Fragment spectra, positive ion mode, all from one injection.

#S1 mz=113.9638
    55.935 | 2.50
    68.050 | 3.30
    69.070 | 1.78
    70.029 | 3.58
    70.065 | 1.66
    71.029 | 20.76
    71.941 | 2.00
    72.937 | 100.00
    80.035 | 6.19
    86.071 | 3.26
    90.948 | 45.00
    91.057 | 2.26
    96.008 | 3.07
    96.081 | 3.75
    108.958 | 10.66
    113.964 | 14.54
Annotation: Likely iron adduct ion: FeC2H4NO+. Retention time: 2.2 min.

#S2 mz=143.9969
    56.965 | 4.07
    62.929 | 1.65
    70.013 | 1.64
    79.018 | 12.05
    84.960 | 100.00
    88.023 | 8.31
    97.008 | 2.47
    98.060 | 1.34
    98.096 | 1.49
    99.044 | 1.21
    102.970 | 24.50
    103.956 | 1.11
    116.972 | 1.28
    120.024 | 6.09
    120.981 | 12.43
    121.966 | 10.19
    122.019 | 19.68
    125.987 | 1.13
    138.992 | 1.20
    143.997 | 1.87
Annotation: Likely inorganic or metal-containing ion. Retention time: 2.1 min.

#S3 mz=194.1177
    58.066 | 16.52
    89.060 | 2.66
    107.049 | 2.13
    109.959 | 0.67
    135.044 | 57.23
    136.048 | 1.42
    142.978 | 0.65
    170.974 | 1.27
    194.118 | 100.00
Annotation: Tentatively (4-carboxyphenyl)methyl-trimethylazanium, C[N+](C)(C)Cc1ccc(C(=O)O)cc1 (C11H16NO2, [M]+). Retention time: 2.1 min.
Assigned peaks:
58.066 C3H8N+ (loss of C8H8O2)
135.044 C8H7O2+ (loss of C3H9N)
194.118 C11H16NO2+ precursor
Ranked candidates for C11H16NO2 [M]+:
(4-carboxyphenyl)methyl-trimethylazanium, C[N+](C)(C)Cc1ccc(C(=O)O)cc1 (58%)
(3-carboxyphenyl)methyl-trimethylazanium, C[N+](C)(C)Cc1cccc(C(=O)O)c1 (6%)
none of these (36%)

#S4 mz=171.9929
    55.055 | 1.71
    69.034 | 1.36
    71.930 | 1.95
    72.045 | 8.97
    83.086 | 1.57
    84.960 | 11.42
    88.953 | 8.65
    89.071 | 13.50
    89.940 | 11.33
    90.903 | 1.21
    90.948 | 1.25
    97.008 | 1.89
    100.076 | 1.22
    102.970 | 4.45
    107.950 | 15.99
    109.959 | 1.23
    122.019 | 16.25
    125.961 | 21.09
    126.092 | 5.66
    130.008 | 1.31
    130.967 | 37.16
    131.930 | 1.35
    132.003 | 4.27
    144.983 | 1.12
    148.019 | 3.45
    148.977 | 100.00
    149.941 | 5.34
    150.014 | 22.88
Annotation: Likely inorganic or metal-containing ion. Retention time: 1.9 min.

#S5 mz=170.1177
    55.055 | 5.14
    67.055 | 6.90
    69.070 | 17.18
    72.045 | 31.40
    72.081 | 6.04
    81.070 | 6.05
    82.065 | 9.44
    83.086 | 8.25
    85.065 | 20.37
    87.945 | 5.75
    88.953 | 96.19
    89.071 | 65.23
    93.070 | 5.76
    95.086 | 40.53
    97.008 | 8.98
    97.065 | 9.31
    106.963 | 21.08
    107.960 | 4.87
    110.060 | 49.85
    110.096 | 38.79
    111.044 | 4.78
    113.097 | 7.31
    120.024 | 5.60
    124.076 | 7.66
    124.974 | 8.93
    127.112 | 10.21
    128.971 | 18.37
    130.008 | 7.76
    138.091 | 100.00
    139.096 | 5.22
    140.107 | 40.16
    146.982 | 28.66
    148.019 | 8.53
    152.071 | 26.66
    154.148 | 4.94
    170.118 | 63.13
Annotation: Ion formula probably C9H16NO2+. Retention time: 2.2 min.
Assigned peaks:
55.055 C4H7+ (loss of C5H9NO2)
67.055 C5H7+ (loss of C4H9NO2)
69.070 C5H9+ (loss of C4H7NO2)
72.045 C3H6NO+ (loss of C6H10O)
72.081 C4H10N+ (loss of C5H6O2)
81.070 C6H9+ (loss of C3H7NO2)
82.065 C5H8N+ (loss of C4H8O2)
83.086 C6H11+ (loss of C3H5NO2)
85.065 C5H9O+ (loss of C4H7NO)
93.070 C7H9+ (loss of C2H7NO2)
95.086 C7H11+ (loss of C2H5NO2)
97.065 C6H9O+ (loss of C3H7NO)
110.060 C6H8NO+ (loss of C3H8O)
110.096 C7H12N+ (loss of C2H4O2)
111.044 C6H7O2+ (loss of C3H9N)
113.097 C7H13O+ (loss of C2H3NO)
124.076 C7H10NO+ (loss of C2H6O)
127.112 C8H15O+ (loss of HNCO)
138.091 C8H12NO+ (loss of CH4O)
140.107 C8H14NO+ (loss of CH2O)
170.118 C9H16NO2+ precursor

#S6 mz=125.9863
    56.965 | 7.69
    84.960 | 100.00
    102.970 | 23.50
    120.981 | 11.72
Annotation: Likely calcium adduct ion: CaC3H4NO2+. Retention time: 2.2 min.

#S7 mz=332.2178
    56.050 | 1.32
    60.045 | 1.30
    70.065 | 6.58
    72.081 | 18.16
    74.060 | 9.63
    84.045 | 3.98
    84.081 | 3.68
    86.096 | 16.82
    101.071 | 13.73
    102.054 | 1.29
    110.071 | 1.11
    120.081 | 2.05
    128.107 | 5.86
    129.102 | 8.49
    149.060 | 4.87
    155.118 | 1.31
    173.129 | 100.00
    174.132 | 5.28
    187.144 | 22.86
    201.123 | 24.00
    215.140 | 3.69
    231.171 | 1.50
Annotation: Ion C15H30N3O5+, likely [M+H]+ of C15H29N3O5; structure open. Retention time: 2.0 min.
Assigned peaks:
70.065 C4H8N+
72.081 C4H10N+
74.060 C3H8NO+
86.096 C5H12N+
101.071 C4H9N2O+
128.107 C7H14NO+
129.102 C6H13N2O+
149.060 C9H9O2+ (loss of C6H21N3O3)
173.129 C8H17N2O2+ (loss of C7H13NO3)
187.144 C9H19N2O2+ (loss of C6H11NO3)
201.123 C9H17N2O3+ (loss of C6H13NO2)
Ranked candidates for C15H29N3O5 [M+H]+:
Thr-Val-Ile, CCC(C)C(NC(=O)C(NC(=O)C(N)C(C)O)C(C)C)C(=O)O (19%)
Thr-Val-Leu, CC(C)CC(NC(=O)C(NC(=O)C(N)C(C)O)C(C)C)C(=O)O (17%)
none of these (64%)

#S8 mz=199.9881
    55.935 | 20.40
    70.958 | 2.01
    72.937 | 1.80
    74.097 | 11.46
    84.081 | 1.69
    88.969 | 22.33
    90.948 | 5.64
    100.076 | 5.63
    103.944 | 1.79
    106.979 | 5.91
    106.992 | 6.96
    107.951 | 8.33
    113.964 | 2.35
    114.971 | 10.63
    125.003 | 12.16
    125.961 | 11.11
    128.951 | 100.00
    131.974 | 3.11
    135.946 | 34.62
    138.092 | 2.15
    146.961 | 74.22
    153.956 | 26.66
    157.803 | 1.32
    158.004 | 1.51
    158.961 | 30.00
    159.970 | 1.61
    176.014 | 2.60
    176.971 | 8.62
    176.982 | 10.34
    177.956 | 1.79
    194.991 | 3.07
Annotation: Likely inorganic or metal-containing ion. Retention time: 2.2 min.

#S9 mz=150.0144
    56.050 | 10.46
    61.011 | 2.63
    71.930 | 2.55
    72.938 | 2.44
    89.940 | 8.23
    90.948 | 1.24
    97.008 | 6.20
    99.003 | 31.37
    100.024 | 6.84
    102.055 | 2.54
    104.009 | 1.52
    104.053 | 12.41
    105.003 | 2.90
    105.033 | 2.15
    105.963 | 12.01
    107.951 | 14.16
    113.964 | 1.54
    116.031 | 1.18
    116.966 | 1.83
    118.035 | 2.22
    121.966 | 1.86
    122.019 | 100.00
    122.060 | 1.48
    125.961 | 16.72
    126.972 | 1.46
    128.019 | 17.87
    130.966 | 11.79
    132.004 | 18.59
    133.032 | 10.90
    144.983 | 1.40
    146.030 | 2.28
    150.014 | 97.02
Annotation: Neutral losses: H2O to 132.004, CO to 122.019. Retention time: 2.0 min.

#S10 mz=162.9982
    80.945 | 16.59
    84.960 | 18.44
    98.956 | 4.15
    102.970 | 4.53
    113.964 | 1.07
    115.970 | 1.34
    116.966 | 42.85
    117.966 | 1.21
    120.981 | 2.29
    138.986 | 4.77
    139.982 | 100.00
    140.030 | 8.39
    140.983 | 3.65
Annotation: Likely inorganic or metal-containing ion. Retention time: 2.2 min.

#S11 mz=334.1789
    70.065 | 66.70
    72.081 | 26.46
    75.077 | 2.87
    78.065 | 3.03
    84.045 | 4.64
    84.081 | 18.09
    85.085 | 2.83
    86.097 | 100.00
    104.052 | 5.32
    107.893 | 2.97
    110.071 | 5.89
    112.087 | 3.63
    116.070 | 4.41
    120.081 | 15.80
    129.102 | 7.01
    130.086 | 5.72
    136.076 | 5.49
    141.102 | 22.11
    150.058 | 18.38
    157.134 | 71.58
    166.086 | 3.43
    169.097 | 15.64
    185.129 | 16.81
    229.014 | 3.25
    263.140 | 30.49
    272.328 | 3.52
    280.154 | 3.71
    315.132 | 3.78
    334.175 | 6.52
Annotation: Ion C14H28N3O4S+, likely [M+H]+ of C14H27N3O4S; structure open. This scan alone may not settle the call. Retention time: 2.2 min.
Assigned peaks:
70.065 C4H8N+
72.081 C4H10N+
84.045 C4H6NO+
84.081 C5H10N+
86.097 C5H12N+
104.052 C4H10NS+
110.071 C5H8N3+
116.070 C5H10NO2+
120.081 C8H10N+
129.102 C6H13N2O+
130.086 C6H12NO2+
136.076 C8H10NO+ (loss of C6H18N2O3S)
141.102 C7H13N2O+ (loss of C7H15NO3S)
150.058 C5H12NO2S+ (loss of C9H16N2O2)
157.134 C8H17N2O+ (loss of C6H11NO3S)
169.097 C8H13N2O2+ (loss of C6H15NO2S)
185.129 C9H17N2O2+ (loss of C5H11NO2S)
Ranked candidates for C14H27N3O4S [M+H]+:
Ala-Ile-Met, CCC(C)C(NC(=O)C(C)N)C(=O)NC(CCSC)C(=O)O (29%)
Ala-Leu-Met, CSCCC(NC(=O)C(CC(C)C)NC(=O)C(C)N)C(=O)O (7%)
none of these (64%)

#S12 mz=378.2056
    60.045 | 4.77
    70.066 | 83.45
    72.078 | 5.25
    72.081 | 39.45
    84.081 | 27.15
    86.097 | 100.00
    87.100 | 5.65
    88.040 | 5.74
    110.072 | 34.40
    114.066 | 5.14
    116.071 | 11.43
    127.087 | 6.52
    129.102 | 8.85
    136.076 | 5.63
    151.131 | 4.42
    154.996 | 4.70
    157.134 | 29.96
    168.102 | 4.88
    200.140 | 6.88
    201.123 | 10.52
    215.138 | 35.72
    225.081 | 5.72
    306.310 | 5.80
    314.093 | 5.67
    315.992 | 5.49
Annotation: Ion C16H32N3O5S+, likely [M+H]+ of C16H31N3O5S; structure open. Retention time: 2.1 min.
Assigned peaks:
60.045 C2H6NO+
70.066 C4H8N+
72.081 C4H10N+
84.081 C5H10N+
86.097 C5H12N+
88.040 C3H6NO2+
110.072 C5H8N3+
114.066 C4H8N3O+
116.071 C5H10NO2+
127.087 C6H11N2O+
129.102 C6H13N2O+
136.076 C8H10NO+
157.134 C8H17N2O+
168.102 C9H14NO2+
200.140 C9H18N3O2+ (loss of C7H14O3S)
201.123 C9H17N2O3+ (loss of C7H15NO2S)
215.138 C10H19N2O3+ (loss of C6H13NO2S)
Ranked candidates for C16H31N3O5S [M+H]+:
CCC(C)C(N)C(=O)NC(C(=O)NC(CCSC)C(=O)O)C(C)(C)O (in silico) (11%)
none of these (89%)

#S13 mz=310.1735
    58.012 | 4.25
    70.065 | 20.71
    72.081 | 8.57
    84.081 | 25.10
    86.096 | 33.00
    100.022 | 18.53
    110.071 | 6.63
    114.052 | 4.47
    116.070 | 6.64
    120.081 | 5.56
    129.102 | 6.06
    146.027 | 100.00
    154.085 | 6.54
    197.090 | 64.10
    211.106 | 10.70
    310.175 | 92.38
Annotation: Ion C13H25N3NaO4+, likely [M+Na]+ of C13H25N3O4; structure open. Retention time: 2.1 min.
Assigned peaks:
70.065 C4H8N+
72.081 C4H10N+
84.081 C5H10N+
86.096 C5H12N+
110.071 C5H8N3+
114.052 C3H9NNaO2+ (loss of C10H16N2O2)
116.070 C5H10NO2+ (loss of C8H15N2NaO2)
120.081 C8H10N+ (loss of C5H15N2NaO4)
129.102 C6H13N2O+ (loss of C7H12NNaO3)
154.085 C6H13NNaO2+ (loss of C7H12N2O2)
197.090 C7H14N2NaO3+ (loss of C6H11NO)
211.106 C8H16N2NaO3+ (loss of C5H9NO)
310.175 C13H25N3NaO4+ precursor

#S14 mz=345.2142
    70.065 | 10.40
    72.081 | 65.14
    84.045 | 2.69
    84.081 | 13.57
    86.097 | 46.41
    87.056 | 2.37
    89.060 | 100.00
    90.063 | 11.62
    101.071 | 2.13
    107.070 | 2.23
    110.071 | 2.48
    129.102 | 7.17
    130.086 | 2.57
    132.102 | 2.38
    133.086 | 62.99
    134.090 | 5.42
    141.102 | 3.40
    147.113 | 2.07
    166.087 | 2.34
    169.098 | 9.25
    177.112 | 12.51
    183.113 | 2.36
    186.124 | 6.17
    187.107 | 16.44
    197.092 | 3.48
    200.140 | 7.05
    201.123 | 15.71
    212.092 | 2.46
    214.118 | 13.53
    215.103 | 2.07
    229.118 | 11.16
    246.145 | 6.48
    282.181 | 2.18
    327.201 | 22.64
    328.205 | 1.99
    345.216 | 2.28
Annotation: Ion C15H29N4O5+, likely [M+H]+ of C15H28N4O5; structure open. Retention time: 2.2 min.
Assigned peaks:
70.065 C4H8N+
72.081 C4H10N+
84.081 C5H10N+
86.097 C5H12N+
89.060 C4H9O2+
129.102 C6H13N2O+
133.086 C6H13O3+
169.098 C8H13N2O2+ (loss of C7H16N2O3)
177.112 C8H17O4+ (loss of C7H12N4O)
186.124 C8H16N3O2+ (loss of C7H13NO3)
187.107 C8H15N2O3+ (loss of C7H14N2O2)
200.140 C9H18N3O2+ (loss of C6H11NO3)
201.123 C9H17N2O3+ (loss of C6H12N2O2)
214.118 C9H16N3O3+ (loss of C6H13NO2)
229.118 C10H17N2O4+ (loss of C5H12N2O)
246.145 C10H20N3O4+ (loss of C5H9NO)
345.216 C15H29N4O5+ precursor
Ranked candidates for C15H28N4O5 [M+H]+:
Val-Asn-Ile, CCC(C)C(NC(=O)C(CC(N)=O)NC(=O)C(N)C(C)C)C(=O)O (19%)
Val-Asn-Leu, CC(C)CC(NC(=O)C(CC(N)=O)NC(=O)C(N)C(C)C)C(=O)O (5%)
none of these (76%)

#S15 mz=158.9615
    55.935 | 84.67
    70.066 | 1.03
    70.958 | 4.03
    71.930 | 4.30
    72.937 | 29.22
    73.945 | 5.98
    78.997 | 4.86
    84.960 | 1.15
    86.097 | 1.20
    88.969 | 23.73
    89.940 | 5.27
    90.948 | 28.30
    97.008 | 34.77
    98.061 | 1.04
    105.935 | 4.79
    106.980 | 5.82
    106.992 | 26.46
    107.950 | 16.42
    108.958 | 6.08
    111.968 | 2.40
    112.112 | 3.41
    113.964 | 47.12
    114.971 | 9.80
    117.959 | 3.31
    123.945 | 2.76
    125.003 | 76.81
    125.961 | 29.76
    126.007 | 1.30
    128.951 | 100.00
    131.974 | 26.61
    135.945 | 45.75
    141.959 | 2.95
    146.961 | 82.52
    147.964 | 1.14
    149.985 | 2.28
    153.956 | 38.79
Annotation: Likely inorganic or metal-containing ion. Retention time: 2.1 min.

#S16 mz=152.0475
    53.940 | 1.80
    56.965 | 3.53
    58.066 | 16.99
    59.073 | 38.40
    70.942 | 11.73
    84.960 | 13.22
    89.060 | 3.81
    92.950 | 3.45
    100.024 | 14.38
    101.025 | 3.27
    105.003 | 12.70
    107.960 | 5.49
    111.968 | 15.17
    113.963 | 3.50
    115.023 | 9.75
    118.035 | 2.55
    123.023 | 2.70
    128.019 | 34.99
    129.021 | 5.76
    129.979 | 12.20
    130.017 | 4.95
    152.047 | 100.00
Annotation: Fragments with one fitting formula: 89.060 C4H9O2+, 58.066 C3H8N+. Retention time: 1.9 min.
